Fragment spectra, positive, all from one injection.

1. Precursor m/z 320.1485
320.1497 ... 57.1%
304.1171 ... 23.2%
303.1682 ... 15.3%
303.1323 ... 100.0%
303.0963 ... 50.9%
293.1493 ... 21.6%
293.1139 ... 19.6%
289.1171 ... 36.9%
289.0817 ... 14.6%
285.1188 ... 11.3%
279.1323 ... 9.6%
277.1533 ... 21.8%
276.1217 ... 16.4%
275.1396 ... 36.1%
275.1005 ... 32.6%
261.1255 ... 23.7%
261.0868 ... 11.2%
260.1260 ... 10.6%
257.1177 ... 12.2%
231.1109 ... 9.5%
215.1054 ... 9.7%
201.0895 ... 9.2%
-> The ion is C17H22NO5+. This scan alone may not settle the call. Retention 158 s.

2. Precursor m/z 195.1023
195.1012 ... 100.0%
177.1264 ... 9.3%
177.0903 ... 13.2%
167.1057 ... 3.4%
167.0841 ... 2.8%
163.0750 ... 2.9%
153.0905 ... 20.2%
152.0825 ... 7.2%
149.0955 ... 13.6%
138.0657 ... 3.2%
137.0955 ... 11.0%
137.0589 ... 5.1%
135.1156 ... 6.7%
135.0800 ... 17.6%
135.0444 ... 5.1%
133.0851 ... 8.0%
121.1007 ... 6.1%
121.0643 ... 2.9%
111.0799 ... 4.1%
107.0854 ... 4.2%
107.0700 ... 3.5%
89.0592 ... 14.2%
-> Ion C11H15O3+, likely [M+H]+ of C11H14O3; structure open. (p = 0.90). Retention 71 s.
Peaks: 107.0700 C4H11O3+ loss of C7H4; 107.0854 C8H11+ loss of C3H4O3; 111.0799 C7H11O+ loss of C4H4O2; 121.0643 C8H9O+ loss of C3H6O2; 121.1007 C9H13+ loss of C2H2O3; 135.0800 C9H11O+ loss of C2H4O2; 137.0589 C8H9O2+ loss of C3H6O; 137.0955 C9H13O+ loss of C2H2O2; 149.0955 C10H13O+ loss of CH2O2; 152.0825 C9H12O2+•; 153.0905 C9H13O2+ loss of C2H2O; 163.0750 C10H11O2+ loss of CH4O; 167.1057 C10H15O2+ loss of CO; 177.0903 C11H13O2+ loss of H2O; 195.1012 C11H15O3+ (precursor)

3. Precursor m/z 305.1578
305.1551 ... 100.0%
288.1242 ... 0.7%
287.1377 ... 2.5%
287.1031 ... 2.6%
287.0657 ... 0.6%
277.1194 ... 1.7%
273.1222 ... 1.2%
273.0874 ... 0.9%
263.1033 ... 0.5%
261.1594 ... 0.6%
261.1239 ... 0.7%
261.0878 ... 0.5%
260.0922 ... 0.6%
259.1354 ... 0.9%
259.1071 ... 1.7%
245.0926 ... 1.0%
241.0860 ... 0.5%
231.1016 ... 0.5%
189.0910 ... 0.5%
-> The ion is C12H26NaO7+. This ion alone may not settle the call. Retention 160 s.

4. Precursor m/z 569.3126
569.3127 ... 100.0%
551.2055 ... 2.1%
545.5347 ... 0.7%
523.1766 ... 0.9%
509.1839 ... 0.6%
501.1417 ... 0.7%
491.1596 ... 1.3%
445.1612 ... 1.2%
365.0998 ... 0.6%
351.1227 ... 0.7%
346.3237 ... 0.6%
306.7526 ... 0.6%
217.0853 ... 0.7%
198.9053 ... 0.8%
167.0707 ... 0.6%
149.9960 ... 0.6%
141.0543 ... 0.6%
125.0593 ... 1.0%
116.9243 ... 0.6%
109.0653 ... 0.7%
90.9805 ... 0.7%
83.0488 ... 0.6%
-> The ion is C24H50NaO13+. This ion alone may not settle the call. Retention 238 s.

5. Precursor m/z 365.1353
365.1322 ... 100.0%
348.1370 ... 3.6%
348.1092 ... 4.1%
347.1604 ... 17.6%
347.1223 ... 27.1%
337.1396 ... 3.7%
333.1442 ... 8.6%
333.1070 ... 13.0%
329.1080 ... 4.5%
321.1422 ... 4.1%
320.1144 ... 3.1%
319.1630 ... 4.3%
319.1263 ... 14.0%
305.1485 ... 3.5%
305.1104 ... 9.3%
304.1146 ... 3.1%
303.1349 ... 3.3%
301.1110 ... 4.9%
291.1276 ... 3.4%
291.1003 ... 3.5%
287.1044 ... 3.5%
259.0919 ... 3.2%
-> Mass differences fit CO to 337.1396. Formula: undetermined. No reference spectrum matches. Retention 166 s.

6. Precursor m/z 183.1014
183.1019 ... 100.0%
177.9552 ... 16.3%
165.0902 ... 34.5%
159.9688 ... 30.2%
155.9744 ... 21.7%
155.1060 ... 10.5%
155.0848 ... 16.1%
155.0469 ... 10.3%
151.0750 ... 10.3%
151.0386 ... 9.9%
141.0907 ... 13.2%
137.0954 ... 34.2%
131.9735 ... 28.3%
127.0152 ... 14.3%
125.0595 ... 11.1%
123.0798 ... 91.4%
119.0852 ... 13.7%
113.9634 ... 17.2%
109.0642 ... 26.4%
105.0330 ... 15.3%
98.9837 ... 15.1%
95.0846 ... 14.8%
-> Ion C10H15O3+, likely [M+H]+ of C10H14O3; structure open. (p = 0.73). Retention 70 s.
Chance of each structure for C10H14O3 [M+H]+: 3-[(E)-hex-2-enyl]oxolane-2,5-dione, CCCC=CCC1CC(=O)OC1=O, p=0.12; 3-[(E)-4-methylpent-2-enyl]oxolane-2,5-dione, CC(C)C=CCC1CC(=O)OC1=O, p=0.05; 3-(1-ethylcyclobutyl)oxolane-2,5-dione, CCC1(C2CC(=O)OC2=O)CCC1, p=0.04; other, p=0.79
Peaks: 95.0846 C7H11+ loss of C3H4O3; 105.0330 C7H5O+ loss of C3H10O2; 109.0642 C7H9O+ loss of C3H6O2; 119.0852 C9H11+ loss of CH2O2 + H2O; 123.0798 C8H11O+ loss of C2H4O2; 125.0595 C7H9O2+ loss of C3H6O; 137.0954 C9H13O+ loss of CH2O2; 141.0907 C8H13O2+ loss of C2H2O; 151.0750 C9H11O2+ loss of CH4O; 155.1060 C9H15O2+ loss of CO; 165.0902 C10H13O2+ loss of H2O; 183.1019 C10H15O3+ (precursor)

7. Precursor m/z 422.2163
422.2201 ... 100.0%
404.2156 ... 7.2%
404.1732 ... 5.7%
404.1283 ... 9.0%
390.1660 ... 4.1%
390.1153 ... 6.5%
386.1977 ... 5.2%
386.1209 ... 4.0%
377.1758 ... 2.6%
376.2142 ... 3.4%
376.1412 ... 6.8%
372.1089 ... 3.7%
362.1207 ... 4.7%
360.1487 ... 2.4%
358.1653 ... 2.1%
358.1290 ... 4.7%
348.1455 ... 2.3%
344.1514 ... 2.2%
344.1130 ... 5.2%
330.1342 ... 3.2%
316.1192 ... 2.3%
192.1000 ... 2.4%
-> Formula: undetermined. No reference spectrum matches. Retention 201 s.

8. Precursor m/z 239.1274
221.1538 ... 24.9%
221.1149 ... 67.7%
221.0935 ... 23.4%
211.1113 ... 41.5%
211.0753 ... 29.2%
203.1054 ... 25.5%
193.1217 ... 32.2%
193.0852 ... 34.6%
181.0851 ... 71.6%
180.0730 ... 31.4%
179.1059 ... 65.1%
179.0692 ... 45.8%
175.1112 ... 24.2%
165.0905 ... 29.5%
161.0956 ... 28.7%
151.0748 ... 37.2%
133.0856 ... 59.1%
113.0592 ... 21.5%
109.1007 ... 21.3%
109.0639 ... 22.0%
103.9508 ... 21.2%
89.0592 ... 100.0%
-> Ion C13H19O4+, likely [M+H]+ of C13H18O4; structure open. (p = 0.88). Retention 65 s.
Peaks: 89.0592 C4H9O2+ loss of C9H10O2; 109.0639 C7H9O+ loss of C6H10O3; 109.1007 C8H13+ loss of C5H6O4; 113.0592 C6H9O2+ loss of C7H10O2; 133.0856 C6H13O3+ loss of C7H6O; 151.0748 C9H11O2+ loss of C4H8O2; 161.0956 C11H13O+ loss of C2H6O3; 165.0905 C10H13O2+ loss of C3H6O2; 175.1112 C12H15O+ loss of CH2O2 + H2O; 179.0692 C10H11O3+ loss of C3H8O; 179.1059 C11H15O2+ loss of C2H4O2; 181.0851 C10H13O3+ loss of C3H6O; 193.0852 C11H13O3+ loss of C2H6O; 193.1217 C12H17O2+ loss of CH2O2; 203.1054 C13H15O2+ loss of 2 H2O

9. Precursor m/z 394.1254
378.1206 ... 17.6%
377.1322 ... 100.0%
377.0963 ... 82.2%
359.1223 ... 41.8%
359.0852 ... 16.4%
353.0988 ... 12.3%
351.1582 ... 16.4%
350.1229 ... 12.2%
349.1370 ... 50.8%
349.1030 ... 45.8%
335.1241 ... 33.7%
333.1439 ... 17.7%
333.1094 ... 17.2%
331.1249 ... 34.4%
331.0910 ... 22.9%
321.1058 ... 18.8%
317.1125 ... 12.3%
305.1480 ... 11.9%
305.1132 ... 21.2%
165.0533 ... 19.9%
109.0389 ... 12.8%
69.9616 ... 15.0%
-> Tentative composition C20H21NNaO6+. Much of the strong signal is not assigned to this ion. Retention 64 s.

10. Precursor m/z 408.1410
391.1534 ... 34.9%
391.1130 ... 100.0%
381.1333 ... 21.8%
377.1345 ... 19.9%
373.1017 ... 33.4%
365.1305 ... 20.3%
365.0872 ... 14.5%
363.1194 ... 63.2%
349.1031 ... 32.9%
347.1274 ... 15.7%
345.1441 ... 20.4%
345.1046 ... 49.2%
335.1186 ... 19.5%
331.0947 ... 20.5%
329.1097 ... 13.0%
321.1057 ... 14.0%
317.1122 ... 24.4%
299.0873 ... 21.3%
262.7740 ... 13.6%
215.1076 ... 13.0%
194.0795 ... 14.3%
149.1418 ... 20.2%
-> Mass differences fit NH3 to 391.1130, CH3NO to 363.1194. Formula candidates: C16H27NO9P+ 0.10. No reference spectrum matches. Retention 73 s.

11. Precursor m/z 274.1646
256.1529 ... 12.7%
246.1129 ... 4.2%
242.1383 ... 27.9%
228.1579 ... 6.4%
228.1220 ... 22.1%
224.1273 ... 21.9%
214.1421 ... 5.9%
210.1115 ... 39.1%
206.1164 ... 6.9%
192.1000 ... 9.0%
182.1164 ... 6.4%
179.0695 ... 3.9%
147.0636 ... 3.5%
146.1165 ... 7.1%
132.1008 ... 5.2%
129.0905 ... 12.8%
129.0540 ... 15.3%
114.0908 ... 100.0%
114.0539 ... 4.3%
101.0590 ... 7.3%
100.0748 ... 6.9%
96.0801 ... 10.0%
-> Tentatively 6-[(6-methoxy-6-oxohexyl)amino]-6-oxohexanoic acid, COC(=O)CCCCCNC(=O)CCCCC(=O)O or a related isomer (C13H23NO5, [M+H]+). Likely class: Fatty Acyls. (p = 0.50). Retention 61 s.
Chance of each structure for C13H23NO5 [M+H]+: 6-[(6-methoxy-6-oxohexyl)amino]-6-oxohexanoic acid, COC(=O)CCCCCNC(=O)CCCCC(=O)O, p=0.17; O=C(O)CCCCCNC(=O)CCCCCC(=O)O (in silico), p=0.04; other, p=0.79
Peaks: 96.0801 C6H10N+ loss of C7H14O5; 100.0748 C5H10NO+ loss of C8H14O4; 101.0590 C5H9O2+ loss of C8H15NO3; 114.0539 C5H8NO2+ loss of C8H16O3; 114.0908 C6H12NO+ loss of C7H12O4; 129.0540 C6H9O3+ loss of C7H15NO2; 129.0905 C7H13O2+ loss of C6H11NO3; 132.1008 C6H14NO2+ loss of C7H10O3; 146.1165 C7H16NO2+ loss of C6H8O3; 182.1164 C10H16NO2+ loss of C3H8O3; 206.1164 C12H16NO2+ loss of CH8O3; 210.1115 C11H16NO3+ loss of C2H8O2; 214.1421 C11H20NO3+ loss of C2H4O2; 224.1273 C12H18NO3+ loss of CH6O2; 228.1220 C11H18NO4+ loss of C2H6O; 228.1579 C12H22NO3+ loss of CH2O2; 242.1383 C12H20NO4+ loss of CH4O; 256.1529 C13H22NO4+ loss of H2O

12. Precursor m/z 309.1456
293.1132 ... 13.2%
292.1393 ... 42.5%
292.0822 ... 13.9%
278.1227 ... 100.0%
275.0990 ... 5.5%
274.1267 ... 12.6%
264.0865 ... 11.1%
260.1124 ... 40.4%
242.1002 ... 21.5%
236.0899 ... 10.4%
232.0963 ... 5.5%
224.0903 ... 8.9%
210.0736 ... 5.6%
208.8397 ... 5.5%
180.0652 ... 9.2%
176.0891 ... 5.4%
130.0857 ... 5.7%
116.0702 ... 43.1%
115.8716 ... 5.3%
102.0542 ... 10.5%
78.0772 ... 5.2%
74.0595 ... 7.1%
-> Mass differences fit C2H7N to 264.0865. Small ions: 130.0857 C6H12NO2+, 116.0702 C5H10NO2+, 102.0542 C4H8NO2+, 74.0595 C3H8NO+. Formula: undetermined. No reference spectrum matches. Retention 54 s.

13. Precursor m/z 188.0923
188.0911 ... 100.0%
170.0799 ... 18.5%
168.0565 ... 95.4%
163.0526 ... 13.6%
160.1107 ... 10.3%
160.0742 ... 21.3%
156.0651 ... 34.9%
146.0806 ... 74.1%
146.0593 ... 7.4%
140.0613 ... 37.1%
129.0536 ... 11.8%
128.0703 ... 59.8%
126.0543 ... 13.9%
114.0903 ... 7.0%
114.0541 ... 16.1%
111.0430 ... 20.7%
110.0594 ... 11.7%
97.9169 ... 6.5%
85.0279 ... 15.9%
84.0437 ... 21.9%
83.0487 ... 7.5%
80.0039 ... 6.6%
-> The ion is C8H14NO4+. (p = 1.00). Retention 61 s.
Peaks: 83.0487 C5H7O+ loss of C3H7NO3; 84.0437 C4H6NO+ loss of C4H8O3; 85.0279 C4H5O2+ loss of C4H9NO2; 110.0594 C6H8NO+ loss of C2H6O3; 111.0430 C6H7O2+ loss of C2H7NO2; 114.0541 C5H8NO2+ loss of C3H6O2; 114.0903 C6H12NO+ loss of C2H2O3; 126.0543 C6H8NO2+ loss of C2H6O2; 128.0703 C6H10NO2+ loss of C2H4O2; 129.0536 C6H9O3+ loss of C2H5NO; 146.0806 C6H12NO3+ loss of C2H2O; 156.0651 C7H10NO3+ loss of CH4O; 170.0799 C8H12NO3+ loss of H2O; 188.0911 C8H14NO4+ (precursor)

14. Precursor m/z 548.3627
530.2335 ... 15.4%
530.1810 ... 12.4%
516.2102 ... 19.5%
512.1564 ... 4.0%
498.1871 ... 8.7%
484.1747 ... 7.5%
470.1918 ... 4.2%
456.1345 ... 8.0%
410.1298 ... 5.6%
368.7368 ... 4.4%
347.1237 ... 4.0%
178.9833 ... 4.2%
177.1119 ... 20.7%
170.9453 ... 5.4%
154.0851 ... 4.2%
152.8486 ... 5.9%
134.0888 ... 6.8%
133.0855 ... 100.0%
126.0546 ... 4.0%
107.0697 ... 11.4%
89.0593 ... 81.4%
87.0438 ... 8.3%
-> Tentative composition C24H54NO12+. (p = 0.55). Retention 229 s.
Peaks: 87.0438 C4H7O2+; 89.0593 C4H9O2+; 107.0697 C4H11O3+; 133.0855 C6H13O3+; 154.0851 C8H12NO2+; 177.1119 C8H17O4+

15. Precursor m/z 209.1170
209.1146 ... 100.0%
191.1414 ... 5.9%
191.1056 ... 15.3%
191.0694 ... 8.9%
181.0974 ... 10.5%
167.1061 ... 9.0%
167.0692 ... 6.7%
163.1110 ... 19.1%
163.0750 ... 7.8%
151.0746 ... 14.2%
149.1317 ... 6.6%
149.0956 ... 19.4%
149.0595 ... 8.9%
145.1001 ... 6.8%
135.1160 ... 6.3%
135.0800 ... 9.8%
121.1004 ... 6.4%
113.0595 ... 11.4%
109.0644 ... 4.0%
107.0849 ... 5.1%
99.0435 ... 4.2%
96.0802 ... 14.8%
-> Mass differences fit H2O to 191.1056, C2H2O to 167.1061, CH2O2 to 163.1110, C2H4O2 to 149.0956. Small ions: 163.1110 C11H15O+, 149.1317 C11H17+, 149.0956 C10H13O+, 145.1001 C11H13+, 135.1160 C10H15+, 135.0800 C9H11O+, 121.1004 C9H13+, 113.0595 C6H9O2+, 109.0644 C7H9O+, 107.0849 C8H11+, 99.0435 C5H7O2+. Formula: undetermined. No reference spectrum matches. Retention 71 s.

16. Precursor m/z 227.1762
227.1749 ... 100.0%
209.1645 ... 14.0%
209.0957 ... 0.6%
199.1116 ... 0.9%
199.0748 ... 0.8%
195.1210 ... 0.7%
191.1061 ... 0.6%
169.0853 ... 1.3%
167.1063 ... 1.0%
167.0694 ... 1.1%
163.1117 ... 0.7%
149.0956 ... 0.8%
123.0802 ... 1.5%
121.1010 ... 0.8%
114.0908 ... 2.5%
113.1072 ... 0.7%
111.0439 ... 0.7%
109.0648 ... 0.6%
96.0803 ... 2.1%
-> Ion C12H23N2O2+, likely [M+H]+ of C12H22N2O2; structure open. (p = 0.75). Retention 60 s.
Peaks: 96.0803 C6H10N+ loss of C6H13NO2; 111.0439 C6H7O2+ loss of C6H16N2; 113.1072 C6H13N2+ loss of C6H10O2; 114.0908 C6H12NO+ loss of C6H11NO; 121.1010 C9H13+ loss of C3H10N2O2; 123.0802 C8H11O+ loss of C4H12N2O; 149.0956 C10H13O+ loss of C2H10N2O; 163.1117 C11H15O+ loss of CH8N2O; 167.1063 C10H15O2+ loss of C2H8N2; 209.1645 C12H21N2O+ loss of H2O; 227.1749 C12H23N2O2+ (precursor)

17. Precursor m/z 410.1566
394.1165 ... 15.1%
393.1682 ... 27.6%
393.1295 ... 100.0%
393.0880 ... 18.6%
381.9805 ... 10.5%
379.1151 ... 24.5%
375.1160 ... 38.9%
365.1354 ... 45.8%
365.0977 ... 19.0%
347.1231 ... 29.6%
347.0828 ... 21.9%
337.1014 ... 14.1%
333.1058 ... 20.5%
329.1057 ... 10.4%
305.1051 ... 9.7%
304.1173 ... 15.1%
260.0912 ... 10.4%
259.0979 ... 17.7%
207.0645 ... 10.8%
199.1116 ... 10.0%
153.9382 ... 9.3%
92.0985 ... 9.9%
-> Mass differences fit NH3 to 393.1295, CH3NO to 365.1354, C2H7N to 365.0977. Formula: undetermined. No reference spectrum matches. Retention 103 s.

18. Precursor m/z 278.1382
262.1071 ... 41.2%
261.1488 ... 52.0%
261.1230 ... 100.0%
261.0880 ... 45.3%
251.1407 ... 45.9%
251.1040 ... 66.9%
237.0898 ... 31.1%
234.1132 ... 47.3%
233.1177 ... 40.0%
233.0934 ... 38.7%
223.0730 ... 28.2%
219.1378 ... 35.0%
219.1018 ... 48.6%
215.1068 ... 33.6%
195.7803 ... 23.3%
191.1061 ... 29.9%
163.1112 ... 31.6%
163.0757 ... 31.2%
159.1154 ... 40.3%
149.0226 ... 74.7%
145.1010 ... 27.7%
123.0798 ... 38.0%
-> Tentative composition C15H20NO4+. Retention 84 s.

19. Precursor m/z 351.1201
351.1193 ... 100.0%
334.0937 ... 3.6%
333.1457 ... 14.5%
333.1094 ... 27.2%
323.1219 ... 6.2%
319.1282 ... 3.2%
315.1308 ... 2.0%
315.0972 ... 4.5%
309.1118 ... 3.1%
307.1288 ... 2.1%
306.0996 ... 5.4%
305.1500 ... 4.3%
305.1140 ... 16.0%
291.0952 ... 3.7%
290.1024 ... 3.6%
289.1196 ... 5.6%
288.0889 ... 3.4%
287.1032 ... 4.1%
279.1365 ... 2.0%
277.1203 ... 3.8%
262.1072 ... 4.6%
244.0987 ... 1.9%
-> Mass differences fit H2O to 333.1094, 2 H2O to 315.0972, CH2O2 to 305.1140, CH2O2 + H2O to 287.1032. Formula: undetermined. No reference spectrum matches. Retention 102 s.

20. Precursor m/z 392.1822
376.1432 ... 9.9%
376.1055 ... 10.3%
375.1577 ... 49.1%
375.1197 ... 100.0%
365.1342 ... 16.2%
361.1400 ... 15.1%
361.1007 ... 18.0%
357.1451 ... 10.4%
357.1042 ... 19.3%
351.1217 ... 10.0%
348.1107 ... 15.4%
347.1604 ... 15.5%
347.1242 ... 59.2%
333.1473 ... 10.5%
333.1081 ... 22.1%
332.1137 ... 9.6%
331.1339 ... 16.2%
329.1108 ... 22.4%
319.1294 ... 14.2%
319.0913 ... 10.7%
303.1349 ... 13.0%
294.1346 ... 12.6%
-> Mass differences fit CH5N to 361.1400, CH3NO to 347.1604, C2H7N to 347.1242, C3H9N to 333.1081. Formula: undetermined. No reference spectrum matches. Retention 124 s.

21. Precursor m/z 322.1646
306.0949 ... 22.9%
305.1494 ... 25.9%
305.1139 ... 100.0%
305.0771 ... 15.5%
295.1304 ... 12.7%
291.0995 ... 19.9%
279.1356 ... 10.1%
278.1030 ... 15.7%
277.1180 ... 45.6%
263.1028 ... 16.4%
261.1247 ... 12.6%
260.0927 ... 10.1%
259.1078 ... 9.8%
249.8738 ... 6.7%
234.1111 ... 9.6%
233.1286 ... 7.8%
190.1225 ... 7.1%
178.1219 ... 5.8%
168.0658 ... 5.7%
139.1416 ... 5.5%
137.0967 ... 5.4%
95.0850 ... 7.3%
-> Tentative composition C17H24NO5+. This spectrum alone may not be enough to confirm it. Much of the strong signal is not assigned to this ion. Retention 89 s.

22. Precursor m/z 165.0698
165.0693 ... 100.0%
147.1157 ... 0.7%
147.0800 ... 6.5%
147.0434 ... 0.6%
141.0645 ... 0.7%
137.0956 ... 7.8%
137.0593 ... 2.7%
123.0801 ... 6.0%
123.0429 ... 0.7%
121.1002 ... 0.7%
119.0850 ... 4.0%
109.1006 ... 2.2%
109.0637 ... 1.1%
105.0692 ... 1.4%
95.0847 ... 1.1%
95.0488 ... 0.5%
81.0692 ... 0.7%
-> Formula: undetermined. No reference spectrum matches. Retention 74 s.

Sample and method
Source given for the study: environmental samples
MS platform: Q Exactive
Setting: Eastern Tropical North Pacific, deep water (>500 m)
Material: deep seawater dissolved organic matter
Title: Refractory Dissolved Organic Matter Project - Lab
Tags: dissolved organic matter
